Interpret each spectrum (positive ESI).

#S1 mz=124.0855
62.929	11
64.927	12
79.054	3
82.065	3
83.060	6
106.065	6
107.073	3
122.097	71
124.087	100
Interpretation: By mass alone: 83.060 C4H7N2+. Eluted at 1441 s.

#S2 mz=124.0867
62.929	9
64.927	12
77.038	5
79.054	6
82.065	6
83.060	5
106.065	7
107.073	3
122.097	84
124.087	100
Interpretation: Ion formula probably C6H10N3+. This spectrum alone may not be enough to confirm it. Eluted at 1435 s.

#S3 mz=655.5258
106.050	40	C3H8NO3+
116.034	11	C4H6NO3+
145.061	22	C5H9N2O3+
251.237	21	C17H31O+
280.264	30	C18H34NO+
308.259	100	C19H34NO2+
309.262	21
326.270	28	C19H36NO3+
395.291	29	C22H39N2O4+
413.302	27	C22H41N2O5+
Interpretation: C37H71N2O7+; most likely C37H70N2O7 as [M+H]+. No structure assigned. Eluted at 1411 s.
Candidates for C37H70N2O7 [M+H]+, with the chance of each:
  CC(C)CCCCCCCCCCCC(=O)OC(CCCCCCCCCCCC(C)C)CC(=O)NCC(=O)NC(CO)C(=O)O (30%)
  NAGlySer 15:0/17:0, CCCCCCCCCCCCCCC(=O)OC(CCCCCCCC)CCCCCCCC(=O)NCC(=O)NC(CO)C(=O)O (3%)
  something else (67%)

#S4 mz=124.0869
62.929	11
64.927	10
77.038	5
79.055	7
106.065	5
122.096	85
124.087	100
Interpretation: By mass alone: 79.055 C6H7+, 77.038 C6H5+. Eluted at 1422 s.

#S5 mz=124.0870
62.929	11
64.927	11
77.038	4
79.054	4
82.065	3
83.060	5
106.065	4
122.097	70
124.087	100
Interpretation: Ion formula probably C6H10N3+. Eluted at 1423 s.

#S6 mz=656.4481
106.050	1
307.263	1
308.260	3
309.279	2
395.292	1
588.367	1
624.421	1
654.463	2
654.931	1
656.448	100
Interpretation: Precursor loses CH4O to 624.421. By mass alone: 106.050 C3H8NO3+. Eluted at 1430 s.

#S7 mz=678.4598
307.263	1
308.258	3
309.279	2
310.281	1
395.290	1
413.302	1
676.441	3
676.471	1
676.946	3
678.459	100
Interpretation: Unknown. Eluted at 1437 s.

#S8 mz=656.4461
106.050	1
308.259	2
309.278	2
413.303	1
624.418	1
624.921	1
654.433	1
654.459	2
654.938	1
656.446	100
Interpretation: By mass alone: 106.050 C3H8NO3+. Eluted at 1431 s.

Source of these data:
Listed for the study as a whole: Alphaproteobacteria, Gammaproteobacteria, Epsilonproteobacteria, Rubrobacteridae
Acquired on: maXis
Extract: acetone extract of biomass
Material: bacterial cells
Method: C18 reversed phase, positive ESI, maXis QToF
Data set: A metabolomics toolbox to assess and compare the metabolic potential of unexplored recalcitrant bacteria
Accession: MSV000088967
